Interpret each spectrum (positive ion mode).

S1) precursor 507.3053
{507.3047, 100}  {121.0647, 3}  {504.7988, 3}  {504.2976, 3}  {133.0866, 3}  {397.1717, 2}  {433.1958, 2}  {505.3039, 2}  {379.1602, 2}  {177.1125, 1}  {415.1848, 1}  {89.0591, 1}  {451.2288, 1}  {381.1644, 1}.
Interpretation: By mass alone: 89.0591 C4H9O2+. Formula: undetermined. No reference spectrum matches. Retention time: 403 s.

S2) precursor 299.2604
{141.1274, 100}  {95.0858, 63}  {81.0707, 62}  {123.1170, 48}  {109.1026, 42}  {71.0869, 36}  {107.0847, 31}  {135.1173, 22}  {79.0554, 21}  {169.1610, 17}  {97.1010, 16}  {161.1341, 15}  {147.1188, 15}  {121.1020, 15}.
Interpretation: [M+H]+ of C18H34O3; best candidate, uncertain: 10-Oxooctadecanoic acid, CCCCCCCCC(=O)CCCCCCCCC(=O)O. Likely class: Fatty Acyls. Confidence 0.64. Retention time: 423 s.
Peak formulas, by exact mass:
- 161.1341: C12H17+
- 147.1188: C11H15+
- 141.1274: C9H17O+
- 135.1173: C10H15+
- 123.1170: C9H15+
- 121.1020: C9H13+
- 109.1026: C8H13+
- 107.0847: C8H11+
- 97.1010: C7H13+
- 95.0858: C7H11+
- 81.0707: C6H9+
- 79.0554: C6H7+
- 71.0869: C5H11+
Structure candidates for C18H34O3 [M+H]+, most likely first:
- 10-Oxooctadecanoic acid, CCCCCCCCC(=O)CCCCCCCCC(=O)O 0.64
- other 0.36

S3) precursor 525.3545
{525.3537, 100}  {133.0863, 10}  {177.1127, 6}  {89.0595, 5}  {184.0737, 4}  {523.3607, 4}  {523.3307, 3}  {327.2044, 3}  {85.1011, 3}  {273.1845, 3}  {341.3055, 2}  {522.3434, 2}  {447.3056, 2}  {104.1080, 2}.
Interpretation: Neutral losses: C6H6 to 447.3056. By mass alone: 104.1080 C5H14NO+, 89.0595 C4H9O2+, 85.1011 C6H13+. Tentative formulas, best first: C28H49N2O7+, score 0.11. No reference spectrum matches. Retention time: 442 s.

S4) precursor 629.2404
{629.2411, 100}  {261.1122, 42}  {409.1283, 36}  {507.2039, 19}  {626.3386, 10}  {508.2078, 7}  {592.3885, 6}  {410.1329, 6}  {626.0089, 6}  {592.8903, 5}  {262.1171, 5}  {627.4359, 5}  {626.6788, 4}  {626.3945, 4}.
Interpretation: Tentative formulas, best first: C36H37O10+, score 0.15. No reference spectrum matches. Retention time: 445 s.

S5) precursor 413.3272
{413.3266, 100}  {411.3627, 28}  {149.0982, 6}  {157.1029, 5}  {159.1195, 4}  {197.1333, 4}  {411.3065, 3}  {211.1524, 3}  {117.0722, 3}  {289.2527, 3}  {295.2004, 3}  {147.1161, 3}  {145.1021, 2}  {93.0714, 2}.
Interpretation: By mass alone: 93.0714 C7H9+. Formula: undetermined. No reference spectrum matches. Retention time: 456 s.

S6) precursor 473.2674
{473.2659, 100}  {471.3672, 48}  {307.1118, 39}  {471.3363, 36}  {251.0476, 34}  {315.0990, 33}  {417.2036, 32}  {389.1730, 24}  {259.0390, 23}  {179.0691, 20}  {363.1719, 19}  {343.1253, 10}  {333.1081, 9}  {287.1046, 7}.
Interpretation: Neutral losses: C4H8 to 417.2036. Formula: undetermined. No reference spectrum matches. Retention time: 464 s.

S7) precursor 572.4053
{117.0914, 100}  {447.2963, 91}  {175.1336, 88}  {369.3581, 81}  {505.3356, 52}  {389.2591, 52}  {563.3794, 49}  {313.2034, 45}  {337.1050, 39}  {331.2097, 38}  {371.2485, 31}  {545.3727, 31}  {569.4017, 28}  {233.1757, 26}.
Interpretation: Formula: undetermined. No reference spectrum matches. Retention time: 466 s.

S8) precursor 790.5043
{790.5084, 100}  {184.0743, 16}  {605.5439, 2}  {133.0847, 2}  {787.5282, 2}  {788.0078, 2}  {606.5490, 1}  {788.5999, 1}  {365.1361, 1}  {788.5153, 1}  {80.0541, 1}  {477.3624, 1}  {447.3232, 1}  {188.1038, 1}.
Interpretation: Tentative composition C44H73NO9P+. Confidence 0.51. Retention time: 525 s.

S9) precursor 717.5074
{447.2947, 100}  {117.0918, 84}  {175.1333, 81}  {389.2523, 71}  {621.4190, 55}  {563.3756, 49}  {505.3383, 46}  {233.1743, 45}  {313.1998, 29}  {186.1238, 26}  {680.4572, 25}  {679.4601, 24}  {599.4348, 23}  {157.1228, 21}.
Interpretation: Tentative formulas, best first: C39H74O9P+, score 0.36. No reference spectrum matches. Retention time: 531 s.

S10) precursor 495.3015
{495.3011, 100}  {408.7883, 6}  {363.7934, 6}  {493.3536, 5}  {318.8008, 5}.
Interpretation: The ion is C29H45NaO3P+. This ion alone may not settle the call. Retention time: 539 s.

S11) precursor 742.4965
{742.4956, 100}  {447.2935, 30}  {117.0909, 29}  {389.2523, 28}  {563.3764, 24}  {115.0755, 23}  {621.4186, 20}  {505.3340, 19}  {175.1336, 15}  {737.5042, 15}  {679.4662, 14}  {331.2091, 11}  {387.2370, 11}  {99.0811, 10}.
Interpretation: Tentative formulas, best first: C40H73NO9P+, score 0.08. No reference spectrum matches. Retention time: 552 s.

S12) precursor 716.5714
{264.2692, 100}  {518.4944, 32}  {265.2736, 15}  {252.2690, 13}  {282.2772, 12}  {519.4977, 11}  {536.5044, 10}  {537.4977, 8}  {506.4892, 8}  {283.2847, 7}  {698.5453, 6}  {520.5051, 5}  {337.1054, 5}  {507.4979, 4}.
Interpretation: A weak lead: HexCer 34:1;O3, C40H77NO9, [M+H]+. Confidence 0.70. Retention time: 566 s.
Peak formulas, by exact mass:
- 537.4977: C38H65O+
- 536.5044: C34H66NO3+
- 520.5051: C34H66NO2+
- 518.4944: C34H64NO2+
- 507.4979: C37H63+
- 506.4892: C33H64NO2+
- 282.2772: C18H36NO+
- 264.2692: C18H34N+
- 252.2690: C17H34N+

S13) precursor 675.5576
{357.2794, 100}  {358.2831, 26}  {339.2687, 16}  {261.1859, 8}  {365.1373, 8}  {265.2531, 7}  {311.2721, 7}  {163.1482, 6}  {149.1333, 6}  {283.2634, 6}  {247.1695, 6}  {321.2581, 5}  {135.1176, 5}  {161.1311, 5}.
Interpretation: C42H75O6+; most likely C42H74O6 as [M+H]+. No structure assigned. Confidence 0.88. Retention time: 573 s.
Peak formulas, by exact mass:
- 357.2794: C24H37O2+
- 339.2687: C24H35O+
- 321.2581: C24H33+
- 311.2721: C23H35+
- 283.2634: C18H35O2+
- 265.2531: C18H33O+
- 261.1859: C17H25O2+
- 247.1695: C16H23O2+
- 163.1482: C12H19+
- 161.1311: C12H17+
- 149.1333: C11H17+
- 135.1176: C10H15+
Structure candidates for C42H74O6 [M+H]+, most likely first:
- CCCCCCC(O)CCCCCCCCCCC(=O)OC1CCC2(C)C(CCC3C2CC(O)C2(C)C(C(C)CCC(=O)O)CCC32)C1 (in silico) 0.08
- CCCCCCC(O)CCCCCCCCCCC(=O)OC1CCC2(C)C(C1)CC(O)C1C2CCC2(C)C(C(C)CCC(=O)O)CCC12 (in silico) 0.06
- other 0.86

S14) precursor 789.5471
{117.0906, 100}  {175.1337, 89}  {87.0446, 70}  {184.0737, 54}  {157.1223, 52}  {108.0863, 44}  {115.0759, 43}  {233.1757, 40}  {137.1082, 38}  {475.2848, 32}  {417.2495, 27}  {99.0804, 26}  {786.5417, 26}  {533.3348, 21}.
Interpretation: By mass alone: 137.1082 C8H13N2+, 87.0446 C4H7O2+. Formula: undetermined. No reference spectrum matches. Retention time: 579 s.

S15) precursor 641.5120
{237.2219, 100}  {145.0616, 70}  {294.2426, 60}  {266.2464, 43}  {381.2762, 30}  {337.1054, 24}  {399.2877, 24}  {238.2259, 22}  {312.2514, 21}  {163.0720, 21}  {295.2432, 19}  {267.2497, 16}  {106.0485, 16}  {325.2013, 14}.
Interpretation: By mass alone: 106.0485 C3H8NO3+. Formula: undetermined. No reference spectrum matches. Retention time: 591 s.

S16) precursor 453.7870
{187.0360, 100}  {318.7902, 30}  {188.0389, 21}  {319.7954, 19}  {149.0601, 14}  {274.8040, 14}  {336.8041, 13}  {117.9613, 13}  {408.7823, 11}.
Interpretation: Likely inorganic or metal-containing ion. Confidence 0.80. Retention time: 594 s.

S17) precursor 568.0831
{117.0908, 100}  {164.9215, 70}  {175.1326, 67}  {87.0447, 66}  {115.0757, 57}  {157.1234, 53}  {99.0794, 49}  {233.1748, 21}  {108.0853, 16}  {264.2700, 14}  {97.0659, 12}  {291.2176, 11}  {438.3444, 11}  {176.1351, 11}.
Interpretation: By mass alone: 87.0447 C4H7O2+. Formula: undetermined. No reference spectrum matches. Retention time: 605 s.

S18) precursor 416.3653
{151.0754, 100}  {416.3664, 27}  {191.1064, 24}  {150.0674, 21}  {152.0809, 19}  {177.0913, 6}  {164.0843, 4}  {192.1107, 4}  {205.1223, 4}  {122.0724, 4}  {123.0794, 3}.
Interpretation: Tentative formulas, best first: C26H46N3O+, score 0.54. Top candidate: [M+H]+ of C26H45N3O. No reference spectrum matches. Retention time: 606 s.

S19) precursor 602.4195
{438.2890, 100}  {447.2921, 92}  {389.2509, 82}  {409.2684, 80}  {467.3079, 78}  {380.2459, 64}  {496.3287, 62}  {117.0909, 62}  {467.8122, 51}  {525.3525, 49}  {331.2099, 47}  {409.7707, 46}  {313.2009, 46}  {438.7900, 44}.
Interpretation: Tentative formulas, best first: C32H61NO7P+, score 0.16. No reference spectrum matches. Retention time: 613 s.

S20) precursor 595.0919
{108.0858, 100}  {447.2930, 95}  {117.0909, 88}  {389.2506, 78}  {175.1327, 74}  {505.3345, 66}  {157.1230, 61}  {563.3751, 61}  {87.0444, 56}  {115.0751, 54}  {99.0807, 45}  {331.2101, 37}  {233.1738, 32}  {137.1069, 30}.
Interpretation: By mass alone: 87.0444 C4H7O2+. Formula: undetermined. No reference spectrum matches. Retention time: 616 s.

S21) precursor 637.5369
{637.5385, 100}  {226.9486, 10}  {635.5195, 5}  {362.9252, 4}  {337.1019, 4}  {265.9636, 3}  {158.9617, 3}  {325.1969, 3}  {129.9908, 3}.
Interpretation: Likely inorganic or metal-containing ion. A better scan would help confirm this. Confidence 0.72. Retention time: 705 s.

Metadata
Organism: Homo sapiens
MS platform: maXis
Sample: treatment: after probiotic supplement; material: rectal swab; method: C18 RP-UHPLC, positive, Bruker maXis Impact; clinical group: pregnant
Project: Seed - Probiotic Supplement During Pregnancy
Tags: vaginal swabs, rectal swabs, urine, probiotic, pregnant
